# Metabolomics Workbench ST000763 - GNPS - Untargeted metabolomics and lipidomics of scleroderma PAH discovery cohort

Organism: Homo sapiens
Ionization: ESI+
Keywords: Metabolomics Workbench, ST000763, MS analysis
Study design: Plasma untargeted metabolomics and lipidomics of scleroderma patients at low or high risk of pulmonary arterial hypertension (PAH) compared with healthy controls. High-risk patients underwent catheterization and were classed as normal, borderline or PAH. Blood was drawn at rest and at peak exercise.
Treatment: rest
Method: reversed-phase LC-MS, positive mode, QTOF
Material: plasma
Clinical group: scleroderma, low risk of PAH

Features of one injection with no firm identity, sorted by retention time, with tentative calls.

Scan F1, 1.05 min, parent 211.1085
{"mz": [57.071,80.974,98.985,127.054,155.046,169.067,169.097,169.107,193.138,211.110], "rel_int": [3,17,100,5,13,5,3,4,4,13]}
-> Likely formula C8H19O4P ([M+H]+, ion C8H20O4P+). Likely class: Organic phosphoric acids and derivatives. A better scan would help confirm this.
Chance of each structure for C8H19O4P [M+H]+: Di-n-butyl phosphate, CCCCOP(=O)(O)OCCCC (0.11); Octyl dihydrogen phosphate, CCCCCCCCOP(=O)(O)O (0.05); not listed (0.84)
Peak assignments: 80.974 H2O3P+; 98.985 H4O4P+; 211.110 C8H20O4P+ precursor

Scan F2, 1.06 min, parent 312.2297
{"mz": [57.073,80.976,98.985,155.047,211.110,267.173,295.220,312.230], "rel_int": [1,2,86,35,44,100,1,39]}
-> Likely formula C14H31O4P ([M+NH4]+, ion C14H35NO4P+). Likely class: Organic phosphoric acids and derivatives.
Chance of each structure for C14H31O4P [M+NH4]+: dibutyl hexyl phosphate, CCCCCCOP(=O)(OCCCC)OCCCC (0.11); butyl ethyl octyl phosphate, CCCCCCCCOP(=O)(OCC)OCCCC (0.04); not listed (0.85)
Peak assignments: 98.985 H4O4P+; 155.047 C4H12O4P+; 211.110 C8H20O4P+; 267.173 C12H28O4P+ (loss of C2H7N); 312.230 C14H35NO4P+ precursor

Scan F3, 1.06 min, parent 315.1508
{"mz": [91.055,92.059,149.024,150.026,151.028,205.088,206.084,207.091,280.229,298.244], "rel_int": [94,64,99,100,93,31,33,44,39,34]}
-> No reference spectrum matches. No formula scored well. Small ions: 91.055 C7H7+.

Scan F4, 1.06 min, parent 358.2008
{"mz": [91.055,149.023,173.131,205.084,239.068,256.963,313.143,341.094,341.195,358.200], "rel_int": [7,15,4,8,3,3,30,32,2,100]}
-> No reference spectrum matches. No formula scored well. Neutral losses: C2H7N to 313.143. Small ions: 91.055 C7H7+.

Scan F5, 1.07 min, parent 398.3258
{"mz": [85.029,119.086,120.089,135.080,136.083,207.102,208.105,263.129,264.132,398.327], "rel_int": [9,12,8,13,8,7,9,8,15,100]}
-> Best ion formula, uncertain: C23H44NO4+.

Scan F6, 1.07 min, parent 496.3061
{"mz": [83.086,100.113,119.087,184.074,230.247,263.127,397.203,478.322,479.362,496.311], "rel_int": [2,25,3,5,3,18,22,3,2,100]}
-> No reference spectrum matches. No formula scored well. Small ions: 100.113 C6H14N+, 83.086 C6H11+.

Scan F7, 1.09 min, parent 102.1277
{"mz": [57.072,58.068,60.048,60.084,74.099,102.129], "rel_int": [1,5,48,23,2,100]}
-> Best ion formula, uncertain: C6H16N+.

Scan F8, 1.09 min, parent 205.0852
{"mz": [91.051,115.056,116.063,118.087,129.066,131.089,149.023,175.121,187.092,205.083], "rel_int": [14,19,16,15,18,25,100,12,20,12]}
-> Ion formula C12H13O3+; adduct and structure open. A better scan would help confirm this.
